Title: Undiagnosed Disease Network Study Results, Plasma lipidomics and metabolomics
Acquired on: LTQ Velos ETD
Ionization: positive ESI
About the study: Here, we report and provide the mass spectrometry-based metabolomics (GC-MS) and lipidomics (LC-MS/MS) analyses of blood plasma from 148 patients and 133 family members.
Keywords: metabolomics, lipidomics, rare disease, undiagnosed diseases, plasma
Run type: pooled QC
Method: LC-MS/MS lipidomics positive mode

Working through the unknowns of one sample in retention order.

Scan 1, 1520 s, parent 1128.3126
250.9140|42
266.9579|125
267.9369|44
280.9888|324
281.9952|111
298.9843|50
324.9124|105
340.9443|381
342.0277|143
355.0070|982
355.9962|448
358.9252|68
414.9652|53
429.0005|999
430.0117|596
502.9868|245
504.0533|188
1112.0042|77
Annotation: Likely siloxane background ion. This scan alone may not settle the call.

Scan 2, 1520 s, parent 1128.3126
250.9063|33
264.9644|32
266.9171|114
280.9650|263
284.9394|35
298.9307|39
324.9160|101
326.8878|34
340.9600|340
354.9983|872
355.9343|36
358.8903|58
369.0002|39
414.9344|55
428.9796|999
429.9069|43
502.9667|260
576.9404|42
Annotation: Likely siloxane background ion. This scan alone may not settle the call.

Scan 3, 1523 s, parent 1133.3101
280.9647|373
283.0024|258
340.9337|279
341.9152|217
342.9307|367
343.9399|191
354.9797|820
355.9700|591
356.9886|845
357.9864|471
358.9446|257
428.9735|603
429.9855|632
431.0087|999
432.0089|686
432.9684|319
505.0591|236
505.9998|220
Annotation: Likely siloxane background ion. This scan alone may not settle the call.

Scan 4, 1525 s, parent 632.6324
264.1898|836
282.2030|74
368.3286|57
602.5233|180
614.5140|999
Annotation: Likely inorganic or metal-containing ion. This scan alone may not settle the call.

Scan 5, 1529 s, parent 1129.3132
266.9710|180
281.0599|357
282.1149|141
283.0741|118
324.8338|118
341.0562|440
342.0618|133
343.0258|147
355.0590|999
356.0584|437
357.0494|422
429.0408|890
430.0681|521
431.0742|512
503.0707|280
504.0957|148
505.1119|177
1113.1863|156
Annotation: Likely siloxane background ion. This scan alone may not settle the call.

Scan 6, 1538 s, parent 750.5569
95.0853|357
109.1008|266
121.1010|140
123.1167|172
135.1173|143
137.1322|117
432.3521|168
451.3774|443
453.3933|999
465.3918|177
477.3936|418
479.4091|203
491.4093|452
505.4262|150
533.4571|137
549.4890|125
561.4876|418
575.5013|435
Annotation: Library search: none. No formula scored well. Fragments with one fitting formula: 137.1322 C10H17+, 135.1173 C10H15+, 123.1167 C9H15+, 121.1010 C9H13+, 109.1008 C8H13+, 95.0853 C7H11+.

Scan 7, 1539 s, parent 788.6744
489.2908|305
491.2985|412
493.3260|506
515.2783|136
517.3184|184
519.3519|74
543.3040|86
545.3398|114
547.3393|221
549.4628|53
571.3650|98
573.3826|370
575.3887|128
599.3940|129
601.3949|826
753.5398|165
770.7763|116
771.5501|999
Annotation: The ion is C49H90NO6+. This scan alone may not settle the call. Much of the strong signal is not assigned to this ion.

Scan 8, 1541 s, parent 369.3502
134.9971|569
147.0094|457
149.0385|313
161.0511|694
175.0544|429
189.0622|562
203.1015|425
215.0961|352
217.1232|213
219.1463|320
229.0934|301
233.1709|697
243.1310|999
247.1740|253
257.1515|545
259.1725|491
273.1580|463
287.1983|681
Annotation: The ion is C27H45+. This scan alone may not settle the call. Much of the strong signal is not assigned to this ion.

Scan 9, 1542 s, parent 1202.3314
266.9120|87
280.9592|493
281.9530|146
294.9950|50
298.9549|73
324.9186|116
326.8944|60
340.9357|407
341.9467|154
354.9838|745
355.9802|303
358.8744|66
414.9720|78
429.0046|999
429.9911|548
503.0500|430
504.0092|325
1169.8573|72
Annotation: Likely siloxane background ion. This scan alone may not settle the call.

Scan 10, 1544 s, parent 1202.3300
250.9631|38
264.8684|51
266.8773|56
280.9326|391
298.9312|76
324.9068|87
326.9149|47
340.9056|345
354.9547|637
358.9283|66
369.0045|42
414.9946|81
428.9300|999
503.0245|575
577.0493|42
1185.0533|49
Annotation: Likely siloxane background ion. This scan alone may not settle the call.

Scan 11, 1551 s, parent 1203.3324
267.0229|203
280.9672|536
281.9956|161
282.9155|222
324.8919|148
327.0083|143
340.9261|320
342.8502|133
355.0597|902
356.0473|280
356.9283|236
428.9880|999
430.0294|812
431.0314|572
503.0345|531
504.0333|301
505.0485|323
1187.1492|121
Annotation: Likely siloxane background ion. This scan alone may not settle the call.

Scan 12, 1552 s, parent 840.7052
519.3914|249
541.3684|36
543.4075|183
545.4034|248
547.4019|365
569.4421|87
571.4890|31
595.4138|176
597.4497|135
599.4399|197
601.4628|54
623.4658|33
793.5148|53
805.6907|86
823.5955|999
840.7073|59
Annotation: Best ion formula, uncertain: C53H94NO6+. This scan alone may not settle the call. Much of the strong signal is not assigned to this ion.

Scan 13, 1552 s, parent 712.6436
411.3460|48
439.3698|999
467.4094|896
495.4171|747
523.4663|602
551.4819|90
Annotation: The ion is C43H86NO6+.

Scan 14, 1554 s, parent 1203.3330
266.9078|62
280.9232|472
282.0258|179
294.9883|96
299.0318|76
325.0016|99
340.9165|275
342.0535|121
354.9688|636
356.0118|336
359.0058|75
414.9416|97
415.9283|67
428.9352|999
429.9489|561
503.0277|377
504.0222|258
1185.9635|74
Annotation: Likely siloxane background ion. This scan alone may not settle the call.

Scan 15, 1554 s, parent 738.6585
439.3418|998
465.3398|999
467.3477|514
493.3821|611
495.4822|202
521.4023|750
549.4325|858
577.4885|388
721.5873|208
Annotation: The ion is C45H88NO6+. This scan alone may not settle the call. Much of the strong signal is not assigned to this ion.

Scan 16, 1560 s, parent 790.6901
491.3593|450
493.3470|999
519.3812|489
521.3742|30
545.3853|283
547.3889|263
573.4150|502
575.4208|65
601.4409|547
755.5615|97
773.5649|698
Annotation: The ion is C49H92NO6+. This scan alone may not settle the call. Much of the strong signal is not assigned to this ion.

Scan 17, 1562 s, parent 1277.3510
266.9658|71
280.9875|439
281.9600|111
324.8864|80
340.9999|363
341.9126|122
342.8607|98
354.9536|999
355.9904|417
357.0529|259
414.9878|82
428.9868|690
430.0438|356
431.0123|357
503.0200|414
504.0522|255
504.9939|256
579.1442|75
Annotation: Likely siloxane background ion. This scan alone may not settle the call.

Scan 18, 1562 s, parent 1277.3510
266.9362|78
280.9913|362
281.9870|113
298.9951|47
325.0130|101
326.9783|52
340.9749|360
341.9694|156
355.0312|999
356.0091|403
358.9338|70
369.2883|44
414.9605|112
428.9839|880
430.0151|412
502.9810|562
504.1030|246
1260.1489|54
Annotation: Likely siloxane background ion. This scan alone may not settle the call.

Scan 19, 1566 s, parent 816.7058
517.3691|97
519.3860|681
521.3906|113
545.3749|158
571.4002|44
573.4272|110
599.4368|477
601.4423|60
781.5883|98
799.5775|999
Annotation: Best ion formula, uncertain: C51H94NO6+. This scan alone may not settle the call. Much of the strong signal is not assigned to this ion.

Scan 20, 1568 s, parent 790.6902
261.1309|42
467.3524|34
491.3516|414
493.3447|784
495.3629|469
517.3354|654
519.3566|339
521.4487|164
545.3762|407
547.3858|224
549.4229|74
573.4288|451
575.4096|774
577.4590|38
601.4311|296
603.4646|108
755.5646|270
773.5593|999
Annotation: Best ion formula, uncertain: C49H92NO6+. Much of the strong signal is not assigned to this ion.

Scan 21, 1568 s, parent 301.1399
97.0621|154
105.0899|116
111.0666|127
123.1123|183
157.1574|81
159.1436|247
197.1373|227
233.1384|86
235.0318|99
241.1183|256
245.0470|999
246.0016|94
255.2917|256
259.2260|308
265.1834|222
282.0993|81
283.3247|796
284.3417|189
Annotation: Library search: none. No formula scored well. Mass differences fit C2H4O2 to 241.1183. Fragments with one fitting formula: 111.0666 C4H7N4+.

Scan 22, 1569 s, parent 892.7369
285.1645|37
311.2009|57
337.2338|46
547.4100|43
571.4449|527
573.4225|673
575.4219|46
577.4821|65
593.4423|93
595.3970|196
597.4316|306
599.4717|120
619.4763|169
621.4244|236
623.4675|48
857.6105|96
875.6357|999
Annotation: Best ion formula, uncertain: C57H98NO6+. Much of the strong signal is not assigned to this ion.

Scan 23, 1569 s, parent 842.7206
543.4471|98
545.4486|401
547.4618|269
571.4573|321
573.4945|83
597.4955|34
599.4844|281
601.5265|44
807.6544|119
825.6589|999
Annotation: The ion is C53H96NO6+. Much of the strong signal is not assigned to this ion.

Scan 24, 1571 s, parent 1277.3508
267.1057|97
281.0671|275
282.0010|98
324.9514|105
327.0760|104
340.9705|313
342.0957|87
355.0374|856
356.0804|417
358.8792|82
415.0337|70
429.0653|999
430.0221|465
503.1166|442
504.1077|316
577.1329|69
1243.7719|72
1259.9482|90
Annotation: Likely siloxane background ion. This scan alone may not settle the call.

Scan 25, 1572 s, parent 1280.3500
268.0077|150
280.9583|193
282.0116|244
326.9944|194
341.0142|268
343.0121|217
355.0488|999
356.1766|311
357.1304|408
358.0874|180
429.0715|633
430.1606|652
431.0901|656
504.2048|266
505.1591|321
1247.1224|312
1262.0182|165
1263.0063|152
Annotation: Likely siloxane background ion. This scan alone may not settle the call.
